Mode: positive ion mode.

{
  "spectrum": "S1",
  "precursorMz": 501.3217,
  "peak_list": [[486.322, 1.000], [499.341, 0.697], [136.063, 0.461], [173.134, 0.406, "C13H17+"], [147.116, 0.395], [188.069, 0.380], [187.146, 0.343], [159.117, 0.332, "C12H15+"], [121.104, 0.312], [498.326, 0.293]]
}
Ion formula probably C30H45O6+. Another ion of the same compound would help confirm this. Retention 5.0 min.

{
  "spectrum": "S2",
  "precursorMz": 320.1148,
  "peak_list": [[274.107, 1.000, "C15H16NO4+ loss of CH2O2"], [229.096, 0.428], [243.113, 0.417], [216.102, 0.337, "C13H14NO2+"], [215.119, 0.255], [228.103, 0.210, "C14H14NO2+ loss of C2H4O4"], [139.042, 0.205], [244.099, 0.201, "C14H14NO3+ loss of C2H4O3"], [188.071, 0.199, "C11H10NO2+"], [162.056, 0.195, "C9H8NO2+"]]
}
Ion formula probably C16H18NO6+. Retention 3.0 min.

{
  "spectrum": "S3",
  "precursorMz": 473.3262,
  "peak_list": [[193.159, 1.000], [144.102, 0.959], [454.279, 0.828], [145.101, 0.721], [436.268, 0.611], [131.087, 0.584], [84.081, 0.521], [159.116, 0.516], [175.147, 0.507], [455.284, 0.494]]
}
Low-mass fragments fit 131.087 C10H11+, 84.081 C5H10N+. Commonly read as 84.081 (lysine or pipecolate immonium), though other structures fit. Retention 3.9 min.

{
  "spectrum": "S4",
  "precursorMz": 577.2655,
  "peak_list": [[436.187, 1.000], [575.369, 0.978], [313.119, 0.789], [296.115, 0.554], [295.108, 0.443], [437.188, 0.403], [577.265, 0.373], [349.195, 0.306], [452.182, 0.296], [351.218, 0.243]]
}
No confident match or formula. Retention 4.7 min.

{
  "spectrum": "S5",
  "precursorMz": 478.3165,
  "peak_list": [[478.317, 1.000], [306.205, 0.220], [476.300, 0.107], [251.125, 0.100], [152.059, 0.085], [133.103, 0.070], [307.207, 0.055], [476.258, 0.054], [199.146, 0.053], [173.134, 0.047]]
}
Low-mass fragments fit 173.134 C13H17+, 133.103 C10H13+. Ranked ion formulas (unconfirmed): C25H45NNaO6+ 0.38. Retention 4.4 min.

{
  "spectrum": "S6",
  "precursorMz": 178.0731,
  "peak_list": [[133.052, 1.000, "C6H5N4+ loss of CH3NO"], [160.077, 0.907], [132.045, 0.743], [151.063, 0.480, "C6H7N4O+ loss of HCN"], [178.073, 0.434, "precursor"], [131.062, 0.344], [132.080, 0.333], [106.041, 0.293, "C5H4N3+ loss of C2H4N2O"], [115.055, 0.292], [135.068, 0.290, "C6H7N4+ loss of HNCO"]]
}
Likely formula C7H7N5O ([M+H]+, ion C7H8N5O+). Retention 0.5 min.
Ranked candidates for C7H7N5O [M+H]+: 2-Amino-4-hydroxypteridine, Cc1cnc2[nH]c(=N)nc(O)c2n1 (21%); 2-amino-7-methylpteridin-4-ol, Cc1cnc2c(O)nc(N)nc2n1 (7%); something else (72%)

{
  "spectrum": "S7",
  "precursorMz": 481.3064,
  "peak_list": [[135.118, 1.000, "C10H15+"], [188.072, 0.885, "C11H10NO2+"], [277.217, 0.869, "C18H29O2+"], [107.086, 0.585, "C8H11+"], [93.071, 0.514, "C7H9+"], [121.101, 0.471, "C9H13+"], [133.102, 0.398, "C10H13+"], [149.134, 0.384, "C11H17+"], [119.086, 0.350, "C9H11+"], [109.102, 0.307, "C8H13+"]]
}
Ion formula probably C29H41N2O4+. Retention 5.4 min.

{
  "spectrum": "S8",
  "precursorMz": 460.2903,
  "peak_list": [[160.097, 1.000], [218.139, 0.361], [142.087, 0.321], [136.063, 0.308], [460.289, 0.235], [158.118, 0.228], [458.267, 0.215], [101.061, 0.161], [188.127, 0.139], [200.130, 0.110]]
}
No annotation. Retention 3.8 min.

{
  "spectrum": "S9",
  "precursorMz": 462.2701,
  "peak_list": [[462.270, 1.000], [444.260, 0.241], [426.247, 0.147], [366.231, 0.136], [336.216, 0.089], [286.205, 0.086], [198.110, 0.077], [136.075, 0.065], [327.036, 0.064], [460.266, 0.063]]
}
Precursor loses H2O to 444.260, 2 H2O to 426.247. Retention 3.2 min.

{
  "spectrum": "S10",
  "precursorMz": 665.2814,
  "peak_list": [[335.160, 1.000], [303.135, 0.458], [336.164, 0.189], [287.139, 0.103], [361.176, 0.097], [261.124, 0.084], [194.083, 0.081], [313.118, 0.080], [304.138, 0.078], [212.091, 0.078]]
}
Ranked ion formulas (unconfirmed): C28H45N2O16+ 0.11. Retention 3.7 min.

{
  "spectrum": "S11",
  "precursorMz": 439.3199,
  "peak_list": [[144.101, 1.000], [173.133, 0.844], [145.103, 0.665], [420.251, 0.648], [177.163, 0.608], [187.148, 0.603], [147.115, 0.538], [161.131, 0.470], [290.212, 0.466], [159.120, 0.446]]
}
Ion formula probably C29H43O3+. Another ion of the same compound would help confirm this. Retention 5.0 min.

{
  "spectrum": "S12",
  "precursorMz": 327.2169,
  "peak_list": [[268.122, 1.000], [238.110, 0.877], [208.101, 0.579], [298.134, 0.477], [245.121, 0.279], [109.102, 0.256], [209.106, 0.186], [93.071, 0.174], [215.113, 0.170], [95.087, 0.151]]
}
Ion formula probably C18H31O5+. Another ion of the same compound would help confirm this. Some main peaks are unassigned, so the spectrum may be mixed. Retention 5.1 min.

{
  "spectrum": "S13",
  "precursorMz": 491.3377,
  "peak_list": [[193.159, 1.000, "C13H21O+"], [175.149, 0.435, "C13H19+"], [145.103, 0.319, "C11H13+"], [119.087, 0.309, "C9H11+"], [173.133, 0.298, "C13H17+"], [147.118, 0.266, "C11H15+"], [105.071, 0.216, "C8H9+"], [133.101, 0.177, "C10H13+"], [201.164, 0.175, "C15H21+"], [187.145, 0.165]]
}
Ion formula probably C29H47O6+. Another ion of the same compound would help confirm this. Retention 3.9 min.

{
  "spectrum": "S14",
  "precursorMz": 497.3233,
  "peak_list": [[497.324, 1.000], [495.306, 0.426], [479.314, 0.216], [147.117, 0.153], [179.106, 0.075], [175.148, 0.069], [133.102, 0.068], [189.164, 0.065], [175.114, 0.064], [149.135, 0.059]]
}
Precursor loses H2O to 479.314. Ranked ion formulas (unconfirmed): C26H45N2O7+ 0.57. Top candidate: [M+H]+ of C26H44N2O7. If C26H45N2O7+: main product ions: 479.314 C26H43N2O6+, 189.164 C14H21+, 179.106 C11H15O2+, 175.148 C13H19+, 175.114 C12H15O+, 149.135 C11H17+, 147.117 C11H15+, 133.102 C10H13+. Retention 5.7 min.

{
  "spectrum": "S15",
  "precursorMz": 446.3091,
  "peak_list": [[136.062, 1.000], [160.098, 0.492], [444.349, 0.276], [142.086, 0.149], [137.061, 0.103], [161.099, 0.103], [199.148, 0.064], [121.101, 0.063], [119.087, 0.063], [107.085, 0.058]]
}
Low-mass fragments fit 119.087 C9H11+. Retention 4.4 min.

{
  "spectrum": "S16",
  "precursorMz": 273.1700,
  "peak_list": [[149.133, 1.000, "C11H17+"], [135.118, 0.652, "C10H15+"], [159.118, 0.600, "C12H15+"], [195.140, 0.433, "C12H19O2+ loss of C2H6O3"], [107.087, 0.406, "C8H11+"], [81.071, 0.405, "C6H9+"], [93.070, 0.294, "C7H9+"], [177.129, 0.286, "C12H17O+ loss of C2H8O4"], [133.102, 0.284, "C10H13+"], [95.085, 0.212, "C7H11+"]]
}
A weak lead: FA 14:2;O3, C14H24O5, [M+H]+. Retention 4.4 min.

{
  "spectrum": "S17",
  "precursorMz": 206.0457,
  "peak_list": [[178.050, 1.000, "C9H8NO3+ loss of CO"], [160.040, 0.347, "C9H6NO2+ loss of CH2O2"], [132.047, 0.213, "C8H6NO+ loss of C2H2O3"], [179.055, 0.200], [150.056, 0.074, "C8H8NO2+ loss of C2O2"], [95.046, 0.052], [105.036, 0.051]]
}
[M+H]+ of C10H7NO4; best candidate, uncertain: xanthurenic acid, O=C(O)c1cc(O)c2cccc(O)c2n1. Retention 0.9 min.
Ranked candidates for C10H7NO4 [M+H]+: xanthurenic acid, O=C(O)c1cc(O)c2cccc(O)c2n1 (66%); 6-hydroxykynurenic acid, O=C(O)c1cc(=O)c2cc(O)ccc2[nH]1 (4%); something else (30%)

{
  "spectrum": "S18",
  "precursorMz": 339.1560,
  "peak_list": [[164.071, 1.000, "C9H10NO2+"], [110.060, 0.316, "C6H8NO+"], [136.078, 0.215, "C8H10NO+"], [182.082, 0.211, "C9H12NO3+"], [165.074, 0.144], [137.061, 0.070, "C8H9O2+"], [122.061, 0.068, "C7H8NO+"], [154.086, 0.060, "C8H12NO2+"], [140.074, 0.056], [137.078, 0.049]]
}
Ion formula probably C16H23N2O6+. Retention 2.3 min.

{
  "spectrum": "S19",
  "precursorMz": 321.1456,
  "peak_list": [[229.134, 1.000, "C14H17N2O+ loss of C2H4O4"], [283.109, 0.521], [138.092, 0.488, "C8H12NO+"], [257.127, 0.422], [255.114, 0.330, "C15H15N2O2+ loss of CH6O3"], [164.036, 0.306, "C8H6NO3+"], [284.094, 0.292], [301.119, 0.287], [182.046, 0.277, "C8H8NO4+"], [243.112, 0.271, "C14H15N2O2+ loss of C2H6O3"]]
}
Ion formula probably C16H21N2O5+. Retention 3.4 min.

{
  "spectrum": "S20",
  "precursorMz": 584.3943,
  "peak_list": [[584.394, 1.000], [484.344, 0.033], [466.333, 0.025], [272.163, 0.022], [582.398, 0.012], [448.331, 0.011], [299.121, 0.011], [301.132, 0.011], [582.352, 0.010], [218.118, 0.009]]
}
No annotation. Retention 5.6 min.

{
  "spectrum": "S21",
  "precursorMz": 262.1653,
  "peak_list": [[184.134, 1.000, "C10H18NO2+ loss of C2H6O3"], [120.082, 0.945, "C8H10N+"], [166.124, 0.396, "C10H16NO+ loss of C2H8O4"], [138.130, 0.323, "C9H16N+"], [182.154, 0.302, "C11H20NO+ loss of CH4O4"], [116.072, 0.224, "C5H10NO2+"], [196.133, 0.213, "C11H18NO2+ loss of CH6O3"], [97.102, 0.178, "C7H13+"], [226.143, 0.167, "C12H20NO3+ loss of 2 H2O"], [125.098, 0.164, "C8H13O+"]]
}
Likely formula C12H23NO5 ([M+H]+, ion C12H24NO5+). Retention 2.6 min.

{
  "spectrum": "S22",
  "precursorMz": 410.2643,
  "peak_list": [[410.265, 1.000, "precursor"], [110.071, 0.647, "C5H8N3+"], [156.077, 0.382, "C6H10N3O2+"], [364.259, 0.342, "C20H34N3O3+ loss of CH2O2"], [408.240, 0.236], [387.073, 0.165], [407.260, 0.134], [343.088, 0.126], [325.071, 0.117], [120.080, 0.106, "C8H10N+"]]
}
Ion formula probably C21H36N3O5+. Retention 3.7 min.
Ranked candidates for C21H35N3O5 [M+H]+: O=C(O)CCCCCCCCCCCCCC(=O)NC(Cc1cnc[nH]1)C(=O)O (in silico) (11%); something else (89%)

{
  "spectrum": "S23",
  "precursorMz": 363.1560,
  "peak_list": [[152.070, 1.000, "C8H10NO2+"], [194.081, 0.860, "C10H12NO3+"], [166.087, 0.251, "C9H12NO2+"], [164.073, 0.218], [126.091, 0.147, "C7H12NO+"], [225.045, 0.144], [136.074, 0.143], [140.072, 0.119, "C7H10NO2+"], [344.241, 0.114], [174.115, 0.111, "C8H16NO3+"]]
}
Likely formula C18H22N2O6 ([M+H]+, ion C18H23N2O6+). A better scan would help confirm this. Retention 3.3 min.

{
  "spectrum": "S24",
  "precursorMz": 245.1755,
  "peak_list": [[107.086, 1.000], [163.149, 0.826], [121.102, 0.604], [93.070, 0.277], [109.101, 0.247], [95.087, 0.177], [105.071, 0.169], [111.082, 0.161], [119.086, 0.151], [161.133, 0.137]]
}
Low-mass fragments fit 95.087 C7H11+. Retention 3.3 min.

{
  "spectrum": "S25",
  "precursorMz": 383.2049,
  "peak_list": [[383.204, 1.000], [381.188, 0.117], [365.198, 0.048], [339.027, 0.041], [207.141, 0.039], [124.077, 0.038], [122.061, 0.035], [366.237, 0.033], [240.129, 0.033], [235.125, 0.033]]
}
No annotation. Retention 3.7 min.

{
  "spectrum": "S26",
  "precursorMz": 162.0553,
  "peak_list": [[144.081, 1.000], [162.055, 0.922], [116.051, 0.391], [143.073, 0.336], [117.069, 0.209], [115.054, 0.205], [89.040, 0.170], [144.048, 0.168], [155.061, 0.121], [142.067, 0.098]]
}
The ion is C9H8NO2+. May be an in-source fragment. Retention 1.6 min.

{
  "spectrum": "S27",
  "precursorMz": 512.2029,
  "peak_list": [[327.135, 1.000, "C18H19N2O4+"], [299.139, 0.286, "C17H19N2O3+"], [353.113, 0.254, "C19H17N2O5+"], [328.137, 0.253], [287.139, 0.246, "C16H19N2O3+"], [140.071, 0.196, "C7H10NO2+"], [148.076, 0.193, "C9H10NO+"], [267.114, 0.177, "C16H15N2O2+"], [313.117, 0.096], [309.126, 0.092, "C18H17N2O3+"]]
}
Ion formula probably C26H30N3O8+. Retention 3.3 min.

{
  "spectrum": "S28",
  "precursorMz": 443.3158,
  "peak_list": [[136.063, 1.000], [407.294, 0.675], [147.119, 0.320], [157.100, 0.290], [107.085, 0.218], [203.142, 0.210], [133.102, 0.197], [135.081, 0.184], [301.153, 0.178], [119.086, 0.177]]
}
Ion formula probably C28H43O4+. Retention 4.6 min.

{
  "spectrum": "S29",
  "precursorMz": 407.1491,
  "peak_list": [[107.050, 1.000, "C7H7O+"], [165.055, 0.578, "C9H9O3+"], [123.045, 0.399, "C7H7O2+"], [108.053, 0.090], [271.099, 0.087, "C16H15O4+"], [179.070, 0.071, "C10H11O3+"], [166.059, 0.060], [105.070, 0.046, "C8H9+"], [149.063, 0.037], [301.104, 0.030]]
}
Likely formula C24H22O6 ([M+H]+, ion C24H23O6+). Retention 5.2 min.

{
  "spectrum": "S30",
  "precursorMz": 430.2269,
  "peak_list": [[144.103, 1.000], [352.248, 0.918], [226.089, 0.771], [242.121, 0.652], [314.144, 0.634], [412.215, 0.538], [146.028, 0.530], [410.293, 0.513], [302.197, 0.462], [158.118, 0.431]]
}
Precursor loses H2O to 412.215. Ranked ion formulas (unconfirmed): C21H36NO6S+ 0.62. Top candidate: [M+H]+ of C21H35NO6S. If C21H36NO6S+: fragment formulas: 412.215 C21H34NO5S+, 352.248 C20H34NO4+, 314.144 C15H24NO4S+, 242.121 C12H20NO2S+, 158.118 C8H16NO2+, 146.028 C5H8NO2S+, 144.103 C7H14NO2+. Retention 4.5 min.

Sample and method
Sample origin: Ceratotherium simum simum
Mass spectrometer: maXis
Preparation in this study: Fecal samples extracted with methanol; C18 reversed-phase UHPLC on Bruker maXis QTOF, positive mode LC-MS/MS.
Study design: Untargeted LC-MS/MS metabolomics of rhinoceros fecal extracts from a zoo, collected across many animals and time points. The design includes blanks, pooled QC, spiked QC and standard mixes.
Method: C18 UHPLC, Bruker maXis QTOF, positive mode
Material: feces
Extract: methanol
Project: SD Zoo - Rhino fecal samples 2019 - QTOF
Tags: rhino, transition, fecal metabolome
